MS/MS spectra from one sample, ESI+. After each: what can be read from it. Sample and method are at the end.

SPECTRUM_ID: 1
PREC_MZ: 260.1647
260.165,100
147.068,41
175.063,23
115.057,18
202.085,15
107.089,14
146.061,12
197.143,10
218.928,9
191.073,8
[M+H]+ of C16H21NO2; best candidate, uncertain: 2-heptyl-3-hydroxy-4(1H)-Quinolone, CCCCCCCc1nc2ccccc2c(O)c1O. Retention time: 1111 s.
Possible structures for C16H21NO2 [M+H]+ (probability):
- 68% 2-heptyl-3-hydroxy-4(1H)-Quinolone, CCCCCCCc1nc2ccccc2c(O)c1O
- 32% other
Assigned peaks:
- 260.165 precursor
- 202.085 C12H12NO2+ (loss of C4H10)
- 175.063 C10H9NO2+•
- 147.068 C9H9NO+•
- 146.061 C9H8NO+ (loss of C7H14O)

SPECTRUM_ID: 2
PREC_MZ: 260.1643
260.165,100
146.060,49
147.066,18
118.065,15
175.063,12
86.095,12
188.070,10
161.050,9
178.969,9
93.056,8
[M+H]+ of C16H21NO2; a weak lead is 2-heptyl-3-hydroxy-4(1H)-Quinolone, CCCCCCCc1nc2ccccc2c(O)c1O or something close to it. Retention time: 1112 s.
Possible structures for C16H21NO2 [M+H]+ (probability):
- 38% 2-heptyl-3-hydroxy-4(1H)-Quinolone, CCCCCCCc1nc2ccccc2c(O)c1O
- 62% other
Assigned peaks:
- 260.165 precursor
- 188.070 C11H10NO2+ (loss of C5H12)
- 175.063 C10H9NO2+•
- 146.060 C9H8NO+ (loss of C7H14O)
- 118.065 C8H8N+ (loss of C8H14O2)

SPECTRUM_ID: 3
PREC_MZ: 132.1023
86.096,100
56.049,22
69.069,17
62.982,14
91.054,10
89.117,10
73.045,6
[M+H]+ of C6H13NO2; a weak lead is Isoleucine, CCC(C)C(N)C(=O)O or something close to it. Likely class: Carboxylic acids and derivatives. Retention time: 1112 s.
Possible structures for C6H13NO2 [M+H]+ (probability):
- 54% Isoleucine, CCC(C)C(N)C(=O)O
- 46% other
Assigned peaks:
- 86.096 C5H12N+ (loss of CH2O2)
- 69.069 C5H9+ (loss of CH5NO2)
- 56.049 C3H6N+ (loss of C3H8O2)

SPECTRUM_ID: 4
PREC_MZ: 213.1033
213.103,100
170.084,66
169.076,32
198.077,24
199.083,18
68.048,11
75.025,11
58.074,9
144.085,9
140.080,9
[M+H]+ of C13H12N2O; a weak lead is Harmine, COc1ccc2c(c1)[nH]c1c(C)nccc12 or something close to it. A better scan would help confirm this. Retention time: 1113 s.
Possible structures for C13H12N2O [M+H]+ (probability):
- 31% Harmine, COc1ccc2c(c1)[nH]c1c(C)nccc12
- 13% 6-Methoxyharman, COc1ccc2[nH]c3c(C)nccc3c2c1
- 4% 7-methoxy-1-methyl-2H-pyrido[3,4-b]indole, COc1ccc2c3cc[nH]c(C)c-3nc2c1
- 52% other
Assigned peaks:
- 213.103 precursor
- 170.084 C11H10N2+•
- 169.076 C11H9N2+ (loss of C2H4O)

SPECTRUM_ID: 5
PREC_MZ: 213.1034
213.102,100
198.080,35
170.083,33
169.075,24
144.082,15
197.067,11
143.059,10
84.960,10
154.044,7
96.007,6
Likely formula C13H12N2O ([M+H]+, ion C13H13N2O+). A better scan would help confirm this. Retention time: 1113 s.
Possible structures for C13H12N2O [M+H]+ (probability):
- 31% Harmine, COc1ccc2c(c1)[nH]c1c(C)nccc12
- 9% 6-Methoxyharman, COc1ccc2[nH]c3c(C)nccc3c2c1
- 60% other
Assigned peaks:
- 213.102 precursor
- 198.080 C12H10N2O+•
- 170.083 C11H10N2+•
- 169.075 C11H9N2+ (loss of C2H4O)

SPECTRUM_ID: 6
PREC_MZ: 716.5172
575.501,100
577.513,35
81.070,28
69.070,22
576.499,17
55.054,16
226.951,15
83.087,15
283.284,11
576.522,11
Precursor loses C2H8NO4P to 575.501. Fragments with one fitting formula: 81.070 C6H9+, 69.070 C5H9+, 55.054 C4H7+. No formula scored well. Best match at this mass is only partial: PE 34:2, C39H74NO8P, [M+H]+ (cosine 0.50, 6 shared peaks). Retention time: 1113 s.

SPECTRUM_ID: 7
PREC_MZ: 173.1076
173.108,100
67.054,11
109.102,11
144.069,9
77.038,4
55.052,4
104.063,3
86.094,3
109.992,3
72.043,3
Best ion formula, uncertain: C11H13N2+. Retention time: 1113 s.

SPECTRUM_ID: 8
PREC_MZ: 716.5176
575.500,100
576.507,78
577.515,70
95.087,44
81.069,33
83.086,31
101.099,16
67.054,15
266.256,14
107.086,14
Ion formula C39H75NO8P+; adduct and structure open. A better scan would help confirm this. Retention time: 1114 s.

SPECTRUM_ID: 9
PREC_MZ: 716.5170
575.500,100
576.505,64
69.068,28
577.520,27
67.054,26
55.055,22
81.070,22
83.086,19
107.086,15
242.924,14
Precursor loses C2H8NO4P to 575.500. Fragments with one fitting formula: 107.086 C8H11+, 83.086 C6H11+, 81.070 C6H9+, 67.054 C5H7+, 55.055 C4H7+. No formula scored well. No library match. Retention time: 1115 s.

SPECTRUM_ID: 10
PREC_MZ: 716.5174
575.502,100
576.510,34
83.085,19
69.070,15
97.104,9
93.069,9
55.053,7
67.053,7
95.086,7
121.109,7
Probably PE 34:2, C39H74NO8P, as [M+H]+. A better scan would help confirm this. Retention time: 1115 s.
Assigned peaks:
- 576.510 C33H71NO4P+ (loss of C6H4O4)
- 575.502 C37H67O4+ (loss of C2H8NO4P)
- 95.086 C7H11+
- 83.085 C6H11+
- 69.070 C5H9+
- 55.053 C4H7+

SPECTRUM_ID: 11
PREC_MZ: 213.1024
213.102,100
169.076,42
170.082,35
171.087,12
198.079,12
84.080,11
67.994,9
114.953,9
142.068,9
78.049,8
[M+H]+ of C13H12N2O; a weak lead is Harmine, COc1ccc2c(c1)[nH]c1c(C)nccc12 or something close to it. Retention time: 1116 s.

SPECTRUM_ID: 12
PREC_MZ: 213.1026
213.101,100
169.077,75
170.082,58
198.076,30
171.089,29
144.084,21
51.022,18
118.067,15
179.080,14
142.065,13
Ion formula C13H13N2O+; adduct and structure open. A better scan would help confirm this. Retention time: 1116 s.

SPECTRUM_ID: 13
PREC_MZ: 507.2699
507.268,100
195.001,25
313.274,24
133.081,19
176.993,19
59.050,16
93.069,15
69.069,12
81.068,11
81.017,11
Best ion formula, uncertain: C22H45NaO9P+. Retention time: 1118 s.

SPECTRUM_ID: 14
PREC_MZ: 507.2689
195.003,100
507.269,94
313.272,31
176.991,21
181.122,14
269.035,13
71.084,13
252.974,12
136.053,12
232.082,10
Tentatively the lipid LPG 16:0 (C22H45O9P, [M+Na]+). Retention time: 1119 s.
Assigned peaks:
- 507.269 precursor
- 313.272 C19H37O3+ (loss of C3H8NaO6P)
- 195.003 C3H9NaO6P+
- 181.122 C11H17O2+

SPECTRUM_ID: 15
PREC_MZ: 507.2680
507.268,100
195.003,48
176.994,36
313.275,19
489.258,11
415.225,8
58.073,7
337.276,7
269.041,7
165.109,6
Tentatively the lipid LPG 16:0 (C22H45O9P, [M+Na]+). Retention time: 1119 s.
Assigned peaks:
- 507.268 precursor
- 489.258 C22H43NaO8P+ (loss of H2O)
- 415.225 C21H36O6P+ (loss of CH9NaO3)
- 313.275 C19H37O3+ (loss of C3H8NaO6P)
- 195.003 C3H9NaO6P+

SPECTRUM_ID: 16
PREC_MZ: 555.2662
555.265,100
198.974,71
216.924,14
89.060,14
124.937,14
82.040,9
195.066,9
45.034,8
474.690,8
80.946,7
Fragments with one fitting formula: 89.060 C4H9O2+, 45.034 C2H5O+. No formula scored well. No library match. Retention time: 1119 s.

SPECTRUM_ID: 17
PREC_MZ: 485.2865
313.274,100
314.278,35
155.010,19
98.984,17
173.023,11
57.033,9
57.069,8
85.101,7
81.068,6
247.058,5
Tentatively the lipid LPG 16:0 (C22H45O9P, [M+H]+). Retention time: 1120 s.
Assigned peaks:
- 313.274 C19H37O3+ (loss of C3H9O6P)
- 247.058 C6H16O8P+
- 155.010 C3H8O5P+
- 98.984 H4O4P+
- 85.101 C6H13+
- 57.033 C3H5O+

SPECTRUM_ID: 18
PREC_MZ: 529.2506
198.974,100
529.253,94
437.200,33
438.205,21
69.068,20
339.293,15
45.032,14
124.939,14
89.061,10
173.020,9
No formula scored well. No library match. Retention time: 1120 s.

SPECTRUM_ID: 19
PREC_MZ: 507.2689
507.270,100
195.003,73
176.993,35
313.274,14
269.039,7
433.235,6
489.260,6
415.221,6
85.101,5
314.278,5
Probably LPG 16:0, C22H45O9P, as [M+Na]+. Retention time: 1121 s.
Assigned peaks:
- 507.270 precursor
- 489.260 C22H43NaO8P+ (loss of H2O)
- 415.221 C19H37NaO6P+ (loss of C3H8O3)
- 313.274 C19H37O3+ (loss of C3H8NaO6P)
- 195.003 C3H9NaO6P+
- 176.993 C3H7NaO5P+
- 85.101 C6H13+

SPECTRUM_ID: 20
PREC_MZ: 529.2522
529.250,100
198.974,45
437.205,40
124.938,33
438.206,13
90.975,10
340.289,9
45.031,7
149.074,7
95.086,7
Fragments with one fitting formula: 95.086 C7H11+. No formula scored well. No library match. Retention time: 1121 s.

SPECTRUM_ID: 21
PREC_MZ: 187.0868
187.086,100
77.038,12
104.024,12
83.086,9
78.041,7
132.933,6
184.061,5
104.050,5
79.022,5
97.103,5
Ion formula C11H11N2O+; adduct and structure open. A better scan would help confirm this. Retention time: 1122 s.

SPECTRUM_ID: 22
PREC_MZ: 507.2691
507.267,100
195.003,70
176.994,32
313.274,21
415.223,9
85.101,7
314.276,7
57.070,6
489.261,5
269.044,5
Probably LPG 16:0, C22H45O9P, as [M+Na]+. Retention time: 1122 s.
Assigned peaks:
- 507.267 precursor
- 489.261 C22H43NaO8P+ (loss of H2O)
- 313.274 C19H37O3+ (loss of C3H8NaO6P)
- 195.003 C3H9NaO6P+
- 85.101 C6H13+
- 57.070 C4H9+

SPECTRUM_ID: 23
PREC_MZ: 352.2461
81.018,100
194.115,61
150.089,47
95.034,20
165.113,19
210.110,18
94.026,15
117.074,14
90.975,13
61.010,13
Likely formula C18H35NO4 ([M+Na]+, ion C18H35NNaO4+). Retention time: 1122 s.
Possible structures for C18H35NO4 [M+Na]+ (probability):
- 19% CCCCCCCCC1OOC(CCCCCCCC(N)=O)O1 (in silico)
- 81% other
Assigned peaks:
- 210.110 C9H17NNaO3+ (loss of C9H18O)
- 194.115 C9H17NNaO2+ (loss of C9H18O2)
- 165.113 C7H17O4+ (loss of C11H18NNa)
- 150.089 C7H13NNaO+
- 95.034 C2H7O4+
- 94.026 C3H5NNaO+
- 81.018 CH5O4+

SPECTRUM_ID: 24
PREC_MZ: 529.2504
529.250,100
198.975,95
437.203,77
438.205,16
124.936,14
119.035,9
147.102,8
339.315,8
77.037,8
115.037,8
Fragments with one fitting formula: 147.102 C7H15O3+. No formula scored well. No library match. Retention time: 1123 s.

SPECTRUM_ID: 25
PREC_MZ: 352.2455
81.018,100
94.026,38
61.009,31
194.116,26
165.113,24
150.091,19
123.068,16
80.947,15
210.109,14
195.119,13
Best ion formula, uncertain: C18H35NNaO4+. A better scan would help confirm this. Retention time: 1123 s.
Possible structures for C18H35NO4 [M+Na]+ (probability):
- 11% CCCCCCCCC1OOC(CCCCCCCC(N)=O)O1 (in silico)
- 89% other
Assigned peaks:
- 210.109 C9H17NNaO3+ (loss of C9H18O)
- 194.116 C9H17NNaO2+ (loss of C9H18O2)
- 165.113 C7H17O4+ (loss of C11H18NNa)
- 150.091 C9H12NO+
- 123.068 C7H9NO+•
- 94.026 C3H5NNaO+
- 81.018 CH5O4+

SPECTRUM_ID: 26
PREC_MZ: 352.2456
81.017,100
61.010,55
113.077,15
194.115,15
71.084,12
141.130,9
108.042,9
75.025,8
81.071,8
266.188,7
Likely formula C18H35NO4 ([M+Na]+, ion C18H35NNaO4+). A better scan would help confirm this. Retention time: 1124 s.
Possible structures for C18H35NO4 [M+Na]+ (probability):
- 14% CCCCCCCCC1OOC(CCCCCCCC(N)=O)O1 (in silico)
- 86% other
Assigned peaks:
- 194.115 C9H17NNaO2+ (loss of C9H18O2)
- 108.042 C4H7NNaO+
- 81.071 C6H9+
- 81.017 CH5O4+

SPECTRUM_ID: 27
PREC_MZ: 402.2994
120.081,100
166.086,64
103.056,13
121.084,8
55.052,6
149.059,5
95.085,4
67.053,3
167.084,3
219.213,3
Tentatively the lipid FA 16:1 amide of phenylalanine (C25H39NO3, [M+H]+). A better scan would help confirm this. Retention time: 1124 s.
Assigned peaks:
- 166.086 C9H12NO2+
- 149.059 C9H9O2+
- 120.081 C8H10N+
- 95.085 C7H11+

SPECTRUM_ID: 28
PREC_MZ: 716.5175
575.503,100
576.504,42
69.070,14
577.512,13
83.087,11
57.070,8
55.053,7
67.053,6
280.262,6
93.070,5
Best ion formula, uncertain: C39H75NO8P+. Likely class: Glycerophospholipids. A better scan would help confirm this. Retention time: 1125 s.
Assigned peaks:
- 575.503 C37H67O4+ (loss of C2H8NO4P)
- 93.070 C7H9+
- 69.070 C5H9+
- 57.070 C4H9+
- 55.053 C4H7+

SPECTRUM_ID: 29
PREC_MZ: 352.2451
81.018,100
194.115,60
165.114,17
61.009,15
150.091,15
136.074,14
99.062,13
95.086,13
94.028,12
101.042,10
Likely formula C18H35NO4 ([M+Na]+, ion C18H35NNaO4+). A better scan would help confirm this. Retention time: 1125 s.
Possible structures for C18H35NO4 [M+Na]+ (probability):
- 14% CCCCCCCCC1OOC(CCCCCCCC(N)=O)O1 (in silico)
- 86% other
Assigned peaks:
- 194.115 C9H17NNaO2+ (loss of C9H18O2)
- 150.091 C9H12NO+
- 136.074 C6H11NNaO+
- 95.086 C7H11+
- 94.028 C5H4NO+
- 81.018 CH5O4+

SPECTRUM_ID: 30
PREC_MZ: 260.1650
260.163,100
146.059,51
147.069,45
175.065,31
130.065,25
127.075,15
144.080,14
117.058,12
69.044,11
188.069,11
Ion formula C16H22NO2+; adduct and structure open. A better scan would help confirm this. Retention time: 1125 s.

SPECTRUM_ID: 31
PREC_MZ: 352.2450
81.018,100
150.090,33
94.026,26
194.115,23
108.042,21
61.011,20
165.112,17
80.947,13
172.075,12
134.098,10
Best ion formula, uncertain: C18H35NNaO4+. Retention time: 1126 s.
Assigned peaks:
- 194.115 C9H17NNaO2+ (loss of C9H18O2)
- 165.112 C7H17O4+ (loss of C11H18NNa)
- 150.090 C7H13NNaO+
- 108.042 C4H7NNaO+
- 94.026 C3H5NNaO+
- 81.018 CH5O4+

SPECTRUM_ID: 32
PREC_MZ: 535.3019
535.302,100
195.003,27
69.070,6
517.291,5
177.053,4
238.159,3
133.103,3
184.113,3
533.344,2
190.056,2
Precursor loses H2O to 517.291. Fragments with one fitting formula: 69.070 C5H9+. No formula scored well. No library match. Retention time: 1127 s.

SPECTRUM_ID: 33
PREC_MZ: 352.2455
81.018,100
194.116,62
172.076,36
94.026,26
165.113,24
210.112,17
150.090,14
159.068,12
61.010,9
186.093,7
Likely formula C18H35NO4 ([M+Na]+, ion C18H35NNaO4+). Retention time: 1128 s.
Possible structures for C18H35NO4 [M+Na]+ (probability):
- 19% CCCCCCCCC1OOC(CCCCCCCC(N)=O)O1 (in silico)
- 81% other
Assigned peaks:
- 194.116 C9H17NNaO2+ (loss of C9H18O2)
- 165.113 C7H17O4+ (loss of C11H18NNa)
- 150.090 C9H12NO+
- 94.026 C3H5NNaO+
- 81.018 CH5O4+

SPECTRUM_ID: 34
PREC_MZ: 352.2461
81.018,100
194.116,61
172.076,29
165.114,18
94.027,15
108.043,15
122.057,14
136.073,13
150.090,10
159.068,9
Likely formula C18H35NO4 ([M+Na]+, ion C18H35NNaO4+). Retention time: 1128 s.
Possible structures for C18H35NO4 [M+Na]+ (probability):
- 19% CCCCCCCCC1OOC(CCCCCCCC(N)=O)O1 (in silico)
- 81% other
Assigned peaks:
- 194.116 C9H17NNaO2+ (loss of C9H18O2)
- 165.114 C10H15NO+•
- 150.090 C7H13NNaO+
- 136.073 C6H11NNaO+
- 122.057 C5H9NNaO+
- 108.043 C4H7NNaO+
- 94.027 C3H5NNaO+
- 81.018 CH5O4+

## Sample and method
Organism: Pseudomonas aeruginosa
MS platform: timsTOF Pro
This injection: extract: methanol; material: bacterial cell pellet; medium: LB medium; time: grown to OD600 about 2; method: reversed-phase C18 LC-MS, ESI positive, timsTOF Pro; strain: isolate ZG316717
Project: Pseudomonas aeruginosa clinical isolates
Tags: Pseudomonas aeruginosa
